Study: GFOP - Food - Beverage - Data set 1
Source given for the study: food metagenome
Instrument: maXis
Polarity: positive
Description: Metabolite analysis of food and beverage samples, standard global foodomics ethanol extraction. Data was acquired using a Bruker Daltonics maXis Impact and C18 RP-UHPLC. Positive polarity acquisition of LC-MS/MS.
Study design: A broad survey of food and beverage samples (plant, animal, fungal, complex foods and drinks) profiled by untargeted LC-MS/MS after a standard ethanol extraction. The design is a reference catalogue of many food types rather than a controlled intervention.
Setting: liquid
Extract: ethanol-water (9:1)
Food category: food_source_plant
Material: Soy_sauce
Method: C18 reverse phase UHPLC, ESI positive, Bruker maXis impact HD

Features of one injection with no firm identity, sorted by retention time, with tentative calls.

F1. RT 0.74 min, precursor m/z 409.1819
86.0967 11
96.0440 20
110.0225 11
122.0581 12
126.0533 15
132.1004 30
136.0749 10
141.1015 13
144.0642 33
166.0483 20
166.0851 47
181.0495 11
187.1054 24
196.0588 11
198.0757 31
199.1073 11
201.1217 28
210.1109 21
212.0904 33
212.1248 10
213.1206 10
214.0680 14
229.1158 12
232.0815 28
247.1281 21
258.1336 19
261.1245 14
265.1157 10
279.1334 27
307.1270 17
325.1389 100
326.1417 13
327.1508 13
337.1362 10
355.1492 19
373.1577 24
Best ion formula, uncertain: C16H29N2O10+.
Peak formulas, by exact mass: 373.1577 C16H25N2O8+ (loss of 2 H2O) | 355.1492 C16H23N2O7+ (loss of 3 H2O) | 337.1362 C16H21N2O6+ (loss of H8O4) | 327.1508 C15H23N2O6+ (loss of CH6O4) | 325.1389 C15H21N2O6+ (loss of CH8O4) | 307.1270 C15H19N2O5+ | 279.1334 C14H19N2O4+ | 265.1157 C13H17N2O4+ | 258.1336 C15H18N2O2+• | 247.1281 C10H19N2O5+ | 229.1158 C10H17N2O4+ | 214.0680 C9H12NO5+ | 213.1206 C10H17N2O3+ | 212.0904 C10H14NO4+ | 210.1109 C11H16NO3+ | 201.1217 C9H17N2O3+ | 199.1073 C9H15N2O3+ | 198.0757 C9H12NO4+ | 196.0588 C9H10NO4+ | 187.1054 C8H15N2O3+ | 181.0495 C12H7NO+• | 166.0851 C9H12NO2+ | 166.0483 C8H8NO3+ | 144.0642 C6H10NO3+ | 141.1015 C7H13N2O+ | 136.0749 C8H10NO+ | 132.1004 C6H14NO2+ | 126.0533 C6H8NO2+ | 122.0581 C7H8NO+ | 110.0225 C5H4NO2+ | 96.0440 C5H6NO+ | 86.0967 C5H12N+
Ranked candidates for C16H28N2O10 [M+H]+: CC(C)CC(NC(=O)C(CC(=O)O)NCC(=O)C(O)C(O)C(O)CO)C(=O)O (in silico) (0.06) | N-(1-deoxyfructos-1-yl)-isoleucyl-aspartate, CCC(C)C(NCC1(O)OCC(O)C(O)C1O)C(=O)NC(CC(=O)O)C(=O)O (0.04) | none of these (0.90)

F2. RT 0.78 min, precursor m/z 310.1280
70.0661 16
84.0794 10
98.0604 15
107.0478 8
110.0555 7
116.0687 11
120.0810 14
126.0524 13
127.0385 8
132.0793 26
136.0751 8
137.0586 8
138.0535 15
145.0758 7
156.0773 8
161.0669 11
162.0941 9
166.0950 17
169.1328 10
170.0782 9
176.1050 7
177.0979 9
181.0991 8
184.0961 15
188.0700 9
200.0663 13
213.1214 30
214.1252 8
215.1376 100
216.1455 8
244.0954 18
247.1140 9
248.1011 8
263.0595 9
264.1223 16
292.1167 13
Precursor loses H2O to 292.1167, CH2O2 to 264.1223. Low-mass fragments fit 136.0751 C8H10NO+, 132.0793 C9H10N+, 127.0385 C6H7O3+, 116.0687 C5H10NO2+, 98.0604 C5H8NO+, 84.0794 C5H10N+.

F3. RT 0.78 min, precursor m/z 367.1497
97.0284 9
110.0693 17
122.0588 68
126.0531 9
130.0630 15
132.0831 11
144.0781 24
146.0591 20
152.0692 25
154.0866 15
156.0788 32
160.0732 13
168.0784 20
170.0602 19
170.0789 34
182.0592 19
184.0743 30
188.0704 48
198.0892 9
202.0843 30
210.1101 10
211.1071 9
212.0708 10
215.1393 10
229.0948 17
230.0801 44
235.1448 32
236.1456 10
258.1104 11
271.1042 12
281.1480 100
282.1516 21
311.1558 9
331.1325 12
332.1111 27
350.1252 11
Precursor loses H2O + NH3 to 332.1111, C3H2O3 to 281.1480. Low-mass fragments fit 97.0284 C5H5O2+. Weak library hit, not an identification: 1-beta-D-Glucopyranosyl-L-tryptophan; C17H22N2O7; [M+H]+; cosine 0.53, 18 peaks.

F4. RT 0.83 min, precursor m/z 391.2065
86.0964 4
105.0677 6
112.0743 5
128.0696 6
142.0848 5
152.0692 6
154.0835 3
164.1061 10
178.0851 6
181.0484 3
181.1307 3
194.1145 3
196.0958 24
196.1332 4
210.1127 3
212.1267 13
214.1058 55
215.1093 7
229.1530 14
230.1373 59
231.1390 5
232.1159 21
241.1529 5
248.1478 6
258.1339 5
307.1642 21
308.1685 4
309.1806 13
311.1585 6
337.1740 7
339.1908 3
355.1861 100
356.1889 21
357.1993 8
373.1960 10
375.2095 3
Likely formula C17H30N2O8 ([M+H]+, ion C17H31N2O8+).
Peak formulas, by exact mass: 373.1960 C17H29N2O7+ (loss of H2O) | 337.1740 C17H25N2O5+ (loss of 3 H2O) | 311.1585 C15H23N2O5+ (loss of C2H8O3) | 309.1806 C16H25N2O4+ (loss of CH6O4) | 307.1642 C16H23N2O4+ (loss of CH8O4) | 248.1478 C11H22NO5+ | 241.1529 C12H21N2O3+ | 232.1159 C10H18NO5+ | 230.1373 C11H20NO4+ | 229.1530 C11H21N2O3+ | 214.1058 C10H16NO4+ | 212.1267 C11H18NO3+ | 196.0958 C10H14NO3+ | 178.0851 C10H12NO2+ | 164.1061 C10H14NO+ | 152.0692 C8H10NO2+ | 142.0848 C7H12NO2+ | 128.0696 C6H10NO2+ | 112.0743 C6H10NO+

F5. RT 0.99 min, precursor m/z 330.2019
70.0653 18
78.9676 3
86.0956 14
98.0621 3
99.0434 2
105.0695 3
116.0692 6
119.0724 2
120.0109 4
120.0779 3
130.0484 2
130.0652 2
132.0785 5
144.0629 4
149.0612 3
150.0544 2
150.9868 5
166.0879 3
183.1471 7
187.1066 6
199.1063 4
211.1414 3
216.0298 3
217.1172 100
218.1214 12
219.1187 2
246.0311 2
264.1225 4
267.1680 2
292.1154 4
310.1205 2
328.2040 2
[M+H]+ of C15H27N3O5; a weak lead is Ile-Pro-Thr, CCC(C)C(N)C(=O)N1CCCC1C(=O)NC(C(=O)O)C(C)O or something close to it.
Peak formulas, by exact mass: 217.1172 C9H17N2O4+ | 187.1066 C8H15N2O3+ | 183.1471 C10H19N2O+ | 132.0785 C9H10N+ | 116.0692 C5H10NO2+ | 86.0956 C5H12N+ | 70.0653 C4H8N+
Ranked candidates for C15H27N3O5 [M+H]+: Ile-Pro-Thr, CCC(C)C(N)C(=O)N1CCCC1C(=O)NC(C(=O)O)C(C)O (0.17) | Leu-Pro-Thr, CC(C)CC(N)C(=O)N1CCCC1C(=O)NC(C(=O)O)C(C)O (0.04) | none of these (0.79)

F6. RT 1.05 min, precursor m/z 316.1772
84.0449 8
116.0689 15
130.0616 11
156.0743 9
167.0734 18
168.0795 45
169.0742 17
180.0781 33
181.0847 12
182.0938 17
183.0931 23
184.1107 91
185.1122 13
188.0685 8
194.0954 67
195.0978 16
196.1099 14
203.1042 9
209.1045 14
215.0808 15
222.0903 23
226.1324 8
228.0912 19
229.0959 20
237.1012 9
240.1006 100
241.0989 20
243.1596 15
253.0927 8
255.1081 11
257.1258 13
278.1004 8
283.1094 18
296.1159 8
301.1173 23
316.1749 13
Probably not a sample metabolite as such: calcium adduct ion, CaC12H31NO4Na+.

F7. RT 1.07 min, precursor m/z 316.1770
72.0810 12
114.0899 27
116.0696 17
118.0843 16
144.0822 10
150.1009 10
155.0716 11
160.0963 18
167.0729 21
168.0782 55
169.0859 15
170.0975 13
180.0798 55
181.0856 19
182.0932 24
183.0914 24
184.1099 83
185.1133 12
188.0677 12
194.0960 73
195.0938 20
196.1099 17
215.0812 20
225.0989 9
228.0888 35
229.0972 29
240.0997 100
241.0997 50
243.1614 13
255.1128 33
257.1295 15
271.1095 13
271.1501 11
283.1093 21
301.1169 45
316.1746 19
Probably not a sample metabolite as such: calcium adduct ion, CaC12H31NO4Na+.

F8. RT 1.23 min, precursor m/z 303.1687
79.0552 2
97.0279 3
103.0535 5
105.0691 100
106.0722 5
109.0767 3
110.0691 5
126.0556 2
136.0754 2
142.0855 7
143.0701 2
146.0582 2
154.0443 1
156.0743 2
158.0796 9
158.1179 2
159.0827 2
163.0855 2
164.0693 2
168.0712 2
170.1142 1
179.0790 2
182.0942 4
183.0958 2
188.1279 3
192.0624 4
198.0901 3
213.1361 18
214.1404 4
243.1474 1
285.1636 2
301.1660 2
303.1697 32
Best ion formula, uncertain: C17H23N2O3+.
Peak formulas, by exact mass: 213.1361 C14H17N2+ (loss of C3H6O3) | 182.0942 C13H12N+ | 158.0796 C7H12NO3+ | 142.0855 C7H12NO2+ | 105.0691 C8H9+ | 103.0535 C8H7+
